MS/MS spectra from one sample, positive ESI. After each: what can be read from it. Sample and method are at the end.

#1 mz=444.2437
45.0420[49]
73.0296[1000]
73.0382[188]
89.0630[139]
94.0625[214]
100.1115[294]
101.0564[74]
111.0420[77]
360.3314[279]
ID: Small ions: 100.1115 C6H14N+, 73.0382 C2H5N2O+, 73.0296 C3H5O2+. Elutes at 713 s.

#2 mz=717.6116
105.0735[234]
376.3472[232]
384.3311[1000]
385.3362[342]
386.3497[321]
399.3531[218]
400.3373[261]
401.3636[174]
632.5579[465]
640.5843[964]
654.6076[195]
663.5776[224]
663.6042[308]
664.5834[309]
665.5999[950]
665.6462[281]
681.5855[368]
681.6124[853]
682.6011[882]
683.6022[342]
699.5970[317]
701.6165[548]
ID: Neutral losses: H2O to 699.5970, 2 H2O to 681.5855, 3 H2O to 663.5776. Elutes at 714 s.

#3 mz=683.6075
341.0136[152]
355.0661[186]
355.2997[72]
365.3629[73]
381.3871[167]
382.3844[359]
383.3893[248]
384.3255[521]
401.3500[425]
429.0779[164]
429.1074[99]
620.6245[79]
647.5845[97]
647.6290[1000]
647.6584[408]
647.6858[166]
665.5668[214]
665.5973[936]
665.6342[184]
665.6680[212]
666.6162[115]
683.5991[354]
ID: Tentative composition C44H79N2O3+. Another ion of the same compound would help confirm this. Elutes at 716 s.

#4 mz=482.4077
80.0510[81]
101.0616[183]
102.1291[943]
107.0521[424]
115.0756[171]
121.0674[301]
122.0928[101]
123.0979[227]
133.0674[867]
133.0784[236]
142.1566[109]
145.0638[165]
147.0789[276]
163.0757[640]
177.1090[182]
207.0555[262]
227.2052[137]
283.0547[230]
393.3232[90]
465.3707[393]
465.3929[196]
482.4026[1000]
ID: Small ions: 102.1291 C6H16N+, 80.0510 C5H6N+. Elutes at 716 s.

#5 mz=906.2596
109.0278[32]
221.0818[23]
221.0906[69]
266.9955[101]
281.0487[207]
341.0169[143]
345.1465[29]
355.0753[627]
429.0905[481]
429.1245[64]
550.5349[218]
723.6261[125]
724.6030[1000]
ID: Reads as siloxane background ion. Elutes at 718 s.

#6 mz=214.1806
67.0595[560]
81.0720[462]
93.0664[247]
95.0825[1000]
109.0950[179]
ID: The ion is C12H24NO2+. Elutes at 736 s.

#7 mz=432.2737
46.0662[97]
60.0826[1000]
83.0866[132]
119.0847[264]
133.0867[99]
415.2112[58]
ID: Tentative composition C25H38NO5+. Another ion of the same compound would help confirm this. Elutes at 737 s.

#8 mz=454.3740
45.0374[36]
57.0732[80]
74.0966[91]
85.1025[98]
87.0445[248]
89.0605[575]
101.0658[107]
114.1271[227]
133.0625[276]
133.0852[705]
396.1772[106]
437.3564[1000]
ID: Small ions: 114.1271 C7H16N+, 89.0605 C4H9O2+, 87.0445 C4H7O2+, 85.1025 C6H13+, 74.0966 C4H12N+. Possible markers: 89.0605 (polyethylene glycol unit). Elutes at 737 s.

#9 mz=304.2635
58.0682[110]
65.0419[28]
91.0544[1000] C7H7+
94.0656[24]
111.1158[22]
212.2384[469] C14H30N+
220.1698[63]
ID: Tentative composition C18H35NNaO+. Another ion of the same compound would help confirm this. Elutes at 738 s.

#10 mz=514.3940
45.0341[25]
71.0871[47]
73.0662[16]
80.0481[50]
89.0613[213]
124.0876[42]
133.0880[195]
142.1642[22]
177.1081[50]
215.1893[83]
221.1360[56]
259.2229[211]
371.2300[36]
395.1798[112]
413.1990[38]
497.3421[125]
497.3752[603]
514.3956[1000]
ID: Small ions: 89.0613 C4H9O2+, 71.0871 C5H11+. Possible markers: 89.0613 (polyethylene glycol unit). Elutes at 748 s.

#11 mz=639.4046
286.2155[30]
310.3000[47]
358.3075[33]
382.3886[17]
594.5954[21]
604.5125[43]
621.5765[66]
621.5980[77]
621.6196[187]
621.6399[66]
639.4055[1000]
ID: Tentative composition C33H60NaO10+. Another ion of the same compound would help confirm this. Elutes at 754 s.

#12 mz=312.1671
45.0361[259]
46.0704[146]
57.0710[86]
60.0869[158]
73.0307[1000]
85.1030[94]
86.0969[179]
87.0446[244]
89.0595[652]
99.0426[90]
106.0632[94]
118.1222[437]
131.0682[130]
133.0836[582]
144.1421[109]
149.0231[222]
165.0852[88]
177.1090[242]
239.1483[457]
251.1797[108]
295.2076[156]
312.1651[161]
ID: Small ions: 118.1222 C6H16NO+, 89.0595 C4H9O2+, 87.0446 C4H7O2+, 86.0969 C5H12N+, 57.0710 C4H9+. Possible markers: 89.0595 (polyethylene glycol unit), 86.0969 (leucine or isoleucine immonium). Elutes at 754 s.

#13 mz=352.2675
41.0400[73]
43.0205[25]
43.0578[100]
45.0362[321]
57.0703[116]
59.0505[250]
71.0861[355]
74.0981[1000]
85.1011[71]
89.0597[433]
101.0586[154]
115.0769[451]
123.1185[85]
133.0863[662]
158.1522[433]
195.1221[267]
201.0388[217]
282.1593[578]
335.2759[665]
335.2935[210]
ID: Small ions: 123.1185 C9H15+, 115.0769 C6H11O2+, 89.0597 C4H9O2+, 85.1011 C6H13+, 74.0981 C4H12N+, 71.0861 C5H11+, 59.0505 C3H7O+, 57.0703 C4H9+, 41.0400 C3H5+. Possible markers: 89.0597 (polyethylene glycol unit). Elutes at 765 s.

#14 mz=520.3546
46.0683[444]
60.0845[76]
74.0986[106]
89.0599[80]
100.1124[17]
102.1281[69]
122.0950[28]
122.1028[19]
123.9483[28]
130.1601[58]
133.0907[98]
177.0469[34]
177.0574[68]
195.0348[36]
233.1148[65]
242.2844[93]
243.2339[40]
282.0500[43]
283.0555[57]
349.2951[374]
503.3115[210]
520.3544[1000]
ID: Small ions: 130.1601 C8H20N+, 102.1281 C6H16N+, 89.0599 C4H9O2+. Possible markers: 89.0599 (polyethylene glycol unit). Elutes at 766 s.

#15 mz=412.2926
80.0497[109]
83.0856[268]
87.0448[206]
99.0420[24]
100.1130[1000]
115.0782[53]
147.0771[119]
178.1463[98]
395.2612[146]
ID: Small ions: 100.1130 C6H14N+, 87.0448 C4H7O2+, 83.0856 C6H11+, 80.0497 C5H6N+. Elutes at 770 s.

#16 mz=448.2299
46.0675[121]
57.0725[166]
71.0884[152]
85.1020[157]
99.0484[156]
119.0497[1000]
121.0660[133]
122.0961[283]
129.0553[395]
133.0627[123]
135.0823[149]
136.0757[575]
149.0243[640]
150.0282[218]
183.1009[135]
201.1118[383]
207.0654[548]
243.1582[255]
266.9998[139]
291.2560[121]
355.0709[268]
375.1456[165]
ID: Small ions: 85.1020 C6H13+. Elutes at 776 s.

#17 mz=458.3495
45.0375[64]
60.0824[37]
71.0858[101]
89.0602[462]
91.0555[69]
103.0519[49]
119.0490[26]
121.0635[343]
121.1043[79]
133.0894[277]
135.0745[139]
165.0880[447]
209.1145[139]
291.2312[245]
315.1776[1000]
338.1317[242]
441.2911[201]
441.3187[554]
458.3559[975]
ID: Small ions: 89.0602 C4H9O2+, 71.0858 C5H11+. Possible markers: 89.0602 (polyethylene glycol unit). Elutes at 782 s.

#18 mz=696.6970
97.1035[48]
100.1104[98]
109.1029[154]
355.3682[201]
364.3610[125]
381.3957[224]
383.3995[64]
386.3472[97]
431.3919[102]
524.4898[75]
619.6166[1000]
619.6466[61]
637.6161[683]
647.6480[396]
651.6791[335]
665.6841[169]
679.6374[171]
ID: Neutral losses: CH3NO to 651.6791. Candidate ion formulas, none certain: C48H90NO+ (57% of fragment height). Elutes at 788 s.

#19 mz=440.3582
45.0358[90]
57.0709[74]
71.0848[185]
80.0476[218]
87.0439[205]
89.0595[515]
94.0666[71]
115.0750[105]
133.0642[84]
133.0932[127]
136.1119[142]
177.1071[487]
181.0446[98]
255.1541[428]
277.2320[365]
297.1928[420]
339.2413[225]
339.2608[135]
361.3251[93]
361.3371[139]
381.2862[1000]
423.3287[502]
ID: Neutral losses: NH3 to 423.3287, C3H9N to 381.2862. Small ions: 94.0666 C6H8N+, 89.0595 C4H9O2+, 87.0439 C4H7O2+, 71.0848 C5H11+, 57.0709 C4H9+. Possible markers: 89.0595 (polyethylene glycol unit). Elutes at 792 s.

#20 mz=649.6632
100.1127[25] C6H14N+
366.3719[97] C24H48NO+
371.3477[10]
383.3999[377] C24H51N2O+
383.4205[120]
649.6675[1000] precursor
ID: [M+H]+ of C42H84N2O2; a weak lead is N-[6-(octadecanoylamino)hexyl]octadecanamide, CCCCCCCCCCCCCCCCCC(=O)NCCCCCCNC(=O)CCCCCCCCCCCCCCCCC or something close to it. Likely class: Fatty Acyls. Elutes at 792 s.
Chance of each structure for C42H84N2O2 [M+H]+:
- 60% N-[6-(octadecanoylamino)hexyl]octadecanamide, CCCCCCCCCCCCCCCCCC(=O)NCCCCCCNC(=O)CCCCCCCCCCCCCCCCC
- 40% not listed

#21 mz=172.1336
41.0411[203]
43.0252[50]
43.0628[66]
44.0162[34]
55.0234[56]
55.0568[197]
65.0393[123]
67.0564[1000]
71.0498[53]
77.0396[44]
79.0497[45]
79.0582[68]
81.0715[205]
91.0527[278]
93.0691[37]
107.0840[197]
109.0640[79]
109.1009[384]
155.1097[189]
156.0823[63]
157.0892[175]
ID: Small ions: 81.0715 C6H9+. Elutes at 805 s.

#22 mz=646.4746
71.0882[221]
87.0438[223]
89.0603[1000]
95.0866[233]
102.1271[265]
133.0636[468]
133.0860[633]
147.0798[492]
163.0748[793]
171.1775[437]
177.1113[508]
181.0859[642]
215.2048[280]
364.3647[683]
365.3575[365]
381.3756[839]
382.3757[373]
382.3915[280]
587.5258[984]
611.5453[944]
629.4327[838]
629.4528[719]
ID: Small ions: 102.1271 C6H16N+, 95.0866 C7H11+, 89.0603 C4H9O2+, 87.0438 C4H7O2+. Possible markers: 89.0603 (polyethylene glycol unit). Elutes at 819 s.

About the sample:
Source given for the study: unidentified soil organisms
Acquired on: TripleTOF 5600
Study design: Untargeted metabolomics of soil samples was used to study how soil metabolites change under different nitrogen deposition conditions.
Sample: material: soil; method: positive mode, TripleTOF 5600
Project: Nitrogen deposition soil samples
Accession: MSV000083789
